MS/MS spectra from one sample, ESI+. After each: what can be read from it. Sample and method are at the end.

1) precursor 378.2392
70.067:12 86.098:19[C5H12N+] 120.082:100[C8H10N+] 121.085:10 166.087:8[C9H12NO2+] 183.151:15[C10H19N2O+ (C10H13NO3 lost)] 217.137:8 263.141:32[C14H19N2O3+ (C6H13NO lost)] 265.116:14 279.169:8
Call: Likely formula C20H31N3O4 ([M+H]+, ion C20H32N3O4+). (p = 0.92). Retention 235 s.
Chance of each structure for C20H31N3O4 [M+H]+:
  Phe-Val-Ile, CCC(C)C(NC(=O)C(NC(=O)C(N)Cc1ccccc1)C(C)C)C(=O)O, p=0.05
  Phe-Leu-Val, CC(C)CC(NC(=O)C(N)Cc1ccccc1)C(=O)NC(C(=O)O)C(C)C, p=0.05
  Phe-Ile-Val, CCC(C)C(NC(=O)C(N)Cc1ccccc1)C(=O)NC(C(=O)O)C(C)C, p=0.04
  not listed, p=0.86

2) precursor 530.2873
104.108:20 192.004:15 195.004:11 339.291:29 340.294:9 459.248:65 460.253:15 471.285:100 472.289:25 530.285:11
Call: Tentative composition C24H46NNaO8P+. Retention 441 s.

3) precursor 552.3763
86.098:14[C5H12N+] 136.075:14[C6H8N4+•] 183.150:71[C10H19N2O+] 195.115:13[C10H15N2O2+] 211.145:68[C11H19N2O2+] 308.200:30[C16H26N3O3+] 342.241:37[C17H32N3O4+] 439.292:100 440.295:30 552.374:13[precursor]
Call: Likely formula C28H49N5O6 ([M+H]+, ion C28H50N5O6+). (p = 0.91). Retention 260 s.
Chance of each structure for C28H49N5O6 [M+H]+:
  CCC(C)C(N)C(=O)N1CCCC1C(=O)NC(C(=O)N1CCCC1C(=O)NC(C(=O)O)C(C)CC)C(C)CC (in silico), p=0.09
  CC(C)CC(N)C(=O)N1CCCC1C(=O)N1CCCC1C(=O)NC(CC(C)C)C(=O)NC(CC(C)C)C(=O)O, p=0.04
  not listed, p=0.87

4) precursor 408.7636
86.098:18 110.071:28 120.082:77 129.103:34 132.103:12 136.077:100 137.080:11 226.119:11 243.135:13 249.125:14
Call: Fragments with one fitting formula: 136.077 C8H10NO+, 132.103 C6H14NO2+, 120.082 C8H10N+. Retention 235 s.

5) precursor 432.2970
222.224:5[C15H28N+] 234.221:29 235.225:4 252.233:100[C16H30NO+ (C6H12O6 lost)] 253.236:25 415.285:5
Call: Tentative composition C22H42NO7+. (p = 0.66). Retention 335 s.

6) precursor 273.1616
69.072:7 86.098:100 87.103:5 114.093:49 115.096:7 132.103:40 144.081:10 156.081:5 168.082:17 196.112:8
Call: Candidate ion formulas, none certain: C16H21N2O2+, score 0.51. If right, neutral C16H20N2O2, [M+H]+. Under C16H21N2O2+: main product ions: 168.082 C12H10N+, 156.081 C11H10N+, 144.081 C10H10N+, 132.103 C6H14NO2+, 114.093 C6H12NO+, 86.098 C5H12N+. Retention 243 s.

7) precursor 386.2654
86.098:100[C5H12N+] 114.094:9 130.067:33[C9H8N+] 132.103:11[C6H14NO2+] 144.079:10 154.164:6 171.093:5[C11H11N2+] 245.187:14[C12H25N2O3+ (C7H11NO2 lost)] 368.255:19
Call: Tentative composition C19H36N3O5+. (p = 0.50). Retention 292 s.

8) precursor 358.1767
144.081:11[C10H10N+] 145.085:4 154.066:44[C11H8N+] 155.069:8 156.081:11[C11H10N+] 169.079:3 171.093:19[C11H11N2+ (C8H13NO4 lost)] 172.075:3 199.088:100[C12H11N2O+ (C7H13NO3 lost)] 200.090:12
Call: Likely formula C19H23N3O4 ([M+H]+, ion C19H24N3O4+). (p = 0.72). Retention 295 s.
Chance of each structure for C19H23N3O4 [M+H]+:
  CN(C)c1ccc(C=C(C#N)C(=O)OCC(=O)NCC2CCCO2)cc1, p=0.11
  not listed, p=0.89

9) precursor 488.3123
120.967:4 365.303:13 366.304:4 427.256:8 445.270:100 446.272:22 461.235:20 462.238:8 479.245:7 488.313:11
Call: Ion formula C23H48NNaO6P+; adduct and structure open. Another ion of the same compound would help confirm this. Retention 437 s.

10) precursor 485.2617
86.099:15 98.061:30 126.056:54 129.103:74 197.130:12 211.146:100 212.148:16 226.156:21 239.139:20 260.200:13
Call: Fragments with one fitting formula: 126.056 C6H8NO2+, 98.061 C5H8NO+. Retention 231 s.

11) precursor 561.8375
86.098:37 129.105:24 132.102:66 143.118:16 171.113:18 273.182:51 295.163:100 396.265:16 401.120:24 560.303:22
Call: Fragments with one fitting formula: 86.098 C5H12N+. Retention 255 s.

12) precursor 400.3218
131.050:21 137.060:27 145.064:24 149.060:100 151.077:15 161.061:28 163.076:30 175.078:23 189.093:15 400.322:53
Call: Candidate ion formulas, none certain: C26H42NO2+, score 0.82. If right, neutral C26H41NO2, [M+H]+. Under C26H42NO2+: fragment formulas: 163.076 C10H11O2+, 161.061 C10H9O2+, 151.077 C9H11O2+, 149.060 C9H9O2+, 137.060 C8H9O2+, 131.050 C9H7O+. Retention 413 s.

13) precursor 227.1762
86.098:67[C5H12N+ (C7H11NO2 lost)] 114.092:31[C6H12NO+ (C6H11NO lost)] 154.064:13 154.160:100[C10H20N+ (C2H3NO2 lost)] 155.162:8 182.085:12 182.156:16[C11H20NO+ (CH3NO lost)] 199.086:7 199.181:8 227.178:10[precursor]
Call: Tentative composition C12H23N2O2+. This spectrum alone may not be enough to confirm it. (p = 0.63). Retention 256 s.
Chance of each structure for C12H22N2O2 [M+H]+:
  Cyclo(L-leucyl-leucyl), CC(C)CC1NC(=O)C(CC(C)C)NC1=O, p=0.28
  not listed, p=0.72

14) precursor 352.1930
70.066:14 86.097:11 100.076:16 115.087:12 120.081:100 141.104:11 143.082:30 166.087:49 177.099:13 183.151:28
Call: Fragments with one fitting formula: 143.082 C6H11N2O2+, 141.104 C7H13N2O+, 120.081 C8H10N+, 115.087 C5H11N2O+, 86.097 C5H12N+, 70.066 C4H8N+. Retention 237 s.

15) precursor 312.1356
140.051:2 167.061:39[C11H7N2+ (C6H11NO3 lost)] 168.066:5 185.071:100[C11H9N2O+ (C6H9NO2 lost)] 186.074:13 195.057:13[C12H7N2O+ (C5H11NO2 lost)] 196.058:2 213.067:29[C12H9N2O2+ (C5H9NO lost)] 214.072:3 266.131:7[C16H16N3O+ (CH2O2 lost)]
Call: Tentatively CC(C)C(NC(=O)c1cc2c(cn1)[nH]c1ccccc12)C(=O)O (C17H17N3O3, [M+H]+). (p = 0.57). Retention 303 s.
Chance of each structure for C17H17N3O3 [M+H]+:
  CC(C)C(NC(=O)c1cc2c(cn1)[nH]c1ccccc12)C(=O)O, p=0.57
  CC(C)C(NC(=O)c1nccc2c1[nH]c1ccccc12)C(=O)O (in silico), p=0.05
  not listed, p=0.38

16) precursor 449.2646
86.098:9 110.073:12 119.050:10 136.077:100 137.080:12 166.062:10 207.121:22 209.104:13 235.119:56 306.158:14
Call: Fragments with one fitting formula: 136.077 C8H10NO+, 86.098 C5H12N+. Retention 250 s.

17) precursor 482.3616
86.099:4 104.109:40[C5H14NO+] 121.100:4 125.000:10[C2H6O4P+] 155.011:3 184.074:53[C5H15NO4P+] 308.296:14 339.291:100[C21H39O3+ (C3H14NO3P lost)] 340.294:27 482.360:26[precursor]
Call: Likely the lipid LPC O-16:0 (C24H52NO6P, [M+H]+). (p = 0.71). Retention 434 s.

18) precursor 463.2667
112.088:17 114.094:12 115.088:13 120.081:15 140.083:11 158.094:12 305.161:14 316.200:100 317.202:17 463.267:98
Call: Fragments with one fitting formula: 120.081 C8H10N+, 115.088 C5H11N2O+. Retention 248 s.

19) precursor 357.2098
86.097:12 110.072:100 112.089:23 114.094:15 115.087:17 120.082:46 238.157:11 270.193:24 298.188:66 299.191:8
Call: Fragments with one fitting formula: 120.082 C8H10N+, 115.087 C5H11N2O+, 86.097 C5H12N+. Retention 251 s.

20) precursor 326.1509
140.050:5[C10H6N+ (C8H14N2O3 lost)] 167.061:35[C11H7N2+ (C7H13NO3 lost)] 168.065:5 185.072:100[C11H9N2O+ (C7H11NO2 lost)] 186.076:12 194.074:3 195.057:16[C12H7N2O+ (C6H13NO2 lost)] 213.066:35 214.070:4 280.148:7[C17H18N3O+ (CH2O2 lost)]
Call: Tentatively CC(C)CC(NC(=O)c1cc2c(cn1)[nH]c1ccccc12)C(=O)O or a related isomer (C18H19N3O3, [M+H]+). Class: Carboxylic acids and derivatives. (p = 0.51). Retention 326 s.
Chance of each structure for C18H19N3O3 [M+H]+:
  CC(C)CC(NC(=O)c1cc2c(cn1)[nH]c1ccccc12)C(=O)O, p=0.51
  CCC(C)C(NC(=O)c1cc2c(cn1)[nH]c1ccccc12)C(=O)O, p=0.07
  not listed, p=0.42

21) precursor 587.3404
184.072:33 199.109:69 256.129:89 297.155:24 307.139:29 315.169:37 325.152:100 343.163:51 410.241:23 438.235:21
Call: No confident match or formula. Retention 267 s.

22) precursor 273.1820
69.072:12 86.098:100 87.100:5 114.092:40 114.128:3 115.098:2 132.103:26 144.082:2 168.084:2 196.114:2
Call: Tentative composition C13H25N2O4+. Another ion of the same compound would help confirm this. Much of the strong signal is not assigned to this ion. Retention 244 s.

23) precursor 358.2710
86.098:100[C5H12N+] 98.062:11[C5H8NO+] 110.072:6[C5H8N3+] 116.071:6[C5H10NO2+] 120.082:8[C8H10N+] 126.056:11[C6H8NO2+] 197.130:7[C10H17N2O2+ (C8H19NO2 lost)] 199.182:50[C11H23N2O+ (C7H13NO3 lost)] 227.176:5 245.186:10
Call: Likely formula C18H35N3O4 ([M+H]+, ion C18H36N3O4+). (p = 0.95). Retention 239 s.
Chance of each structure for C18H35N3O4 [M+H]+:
  Leu-leu-leu, CC(C)CC(N)C(=O)NC(CC(C)C)C(=O)NC(CC(C)C)C(=O)O, p=0.15
  Ile-Ile-Ile, CCC(C)C(N)C(=O)NC(C(=O)NC(C(=O)O)C(C)CC)C(C)CC, p=0.04
  not listed, p=0.81

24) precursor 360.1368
140.051:4 167.062:36[C11H7N2+ (C10H11NO3 lost)] 185.072:100[C11H9N2O+ (C10H9NO2 lost)] 186.073:15 195.056:18[C12H7N2O+ (C9H11NO2 lost)] 213.068:39[C12H9N2O2+ (C9H9NO lost)] 214.071:7 314.126:5
Call: [M+H]+ of C21H17N3O3, probably O=C(NC(Cc1ccccc1)C(=O)O)c1nccc2c1[nH]c1ccccc12. Class: Carboxylic acids and derivatives. (p = 0.72). Retention 330 s.
Chance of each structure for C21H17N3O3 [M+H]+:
  O=C(NC(Cc1ccccc1)C(=O)O)c1nccc2c1[nH]c1ccccc12, p=0.72
  O=C(NC(Cc1ccccc1)C(=O)O)c1cc2c(cn1)[nH]c1ccccc12, p=0.06
  not listed, p=0.22

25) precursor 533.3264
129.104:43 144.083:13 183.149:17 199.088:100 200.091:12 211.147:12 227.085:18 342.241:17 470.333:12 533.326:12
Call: Fragments with one fitting formula: 129.104 C6H13N2O+. Retention 273 s.

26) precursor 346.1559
120.082:14[C8H10N+] 130.066:31[C9H8N+] 143.073:20[C10H9N+•] 144.081:100[C10H10N+] 154.066:40[C11H8N+ (C10H12N2O2 lost)] 171.093:35[C11H11N2+ (C10H9NO2 lost)] 172.101:10[C11H12N2+•] 182.061:63[C12H8NO+ (C9H12N2O lost)] 199.085:9 346.158:11[precursor]
Call: Tentatively O=C1NC(Cc2ccccc2)C(=O)N2Cc3[nH]c4ccccc4c3CC12 or a related isomer (C21H19N3O2, [M+H]+). (p = 0.60). Retention 303 s.
Chance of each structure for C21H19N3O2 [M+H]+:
  O=C1NC(Cc2ccccc2)C(=O)N2Cc3[nH]c4ccccc4c3CC12, p=0.60
  OC1=NC(Cc2cc3ccccc3cn2)C(O)=NC1Cc1ccccc1 (in silico), p=0.03
  not listed, p=0.37

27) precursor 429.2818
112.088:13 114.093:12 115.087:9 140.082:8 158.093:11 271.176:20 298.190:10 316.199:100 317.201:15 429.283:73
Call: Fragments with one fitting formula: 158.093 C6H12N3O2+, 115.087 C5H11N2O+. Retention 240 s.

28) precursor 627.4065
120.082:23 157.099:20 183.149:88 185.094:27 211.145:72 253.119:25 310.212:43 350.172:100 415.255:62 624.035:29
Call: Fragments with one fitting formula: 120.082 C8H10N+. Retention 234 s.

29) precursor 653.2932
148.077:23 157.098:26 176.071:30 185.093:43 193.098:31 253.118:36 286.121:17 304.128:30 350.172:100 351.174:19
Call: Fragments with one fitting formula: 157.098 C7H13N2O2+. Retention 259 s.

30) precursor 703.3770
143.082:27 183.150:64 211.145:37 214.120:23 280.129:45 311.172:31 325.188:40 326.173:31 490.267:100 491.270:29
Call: Fragments with one fitting formula: 143.082 C6H11N2O2+. Retention 236 s.

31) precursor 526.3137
88.039:8 98.985:7[H4O4P+] 105.112:8 129.101:7 155.012:22[C3H8O5P+] 173.019:11 184.075:62[C5H15NO4P+] 341.308:100[C21H41O3+ (C3H8NO6P lost)] 342.311:22 354.303:18[C21H40NO3+ (C3H9O6P lost)]
Call: A weak lead: LPS 18:0, C24H48NO9P, [M+H]+. (p = 0.56). Retention 449 s.

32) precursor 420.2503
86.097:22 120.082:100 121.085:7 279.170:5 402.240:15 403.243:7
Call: Candidate ion formulas, none certain: C18H40NNaO6P+, score 0.36. Fragments with one fitting formula: 120.082 C8H10N+, 86.097 C5H12N+. Retention 304 s.

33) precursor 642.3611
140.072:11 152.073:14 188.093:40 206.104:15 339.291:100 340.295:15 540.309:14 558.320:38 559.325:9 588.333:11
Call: Losses from the precursor: 3 H2O to 588.333. Fragments with one fitting formula: 140.072 C7H10NO2+. Retention 418 s.

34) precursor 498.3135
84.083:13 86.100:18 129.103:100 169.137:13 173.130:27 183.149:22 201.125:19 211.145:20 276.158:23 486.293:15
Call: Fragments with one fitting formula: 129.103 C6H13N2O+. Retention 247 s.

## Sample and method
Source given for the study: food metagenome
Acquired on: maXis
Run details: material: black ant; extract: ethanol-water (19:1); method: C18 reverse phase, positive ESI, maXis Impact HD
Dataset: GFOP - Food - Italy - Italy plate2
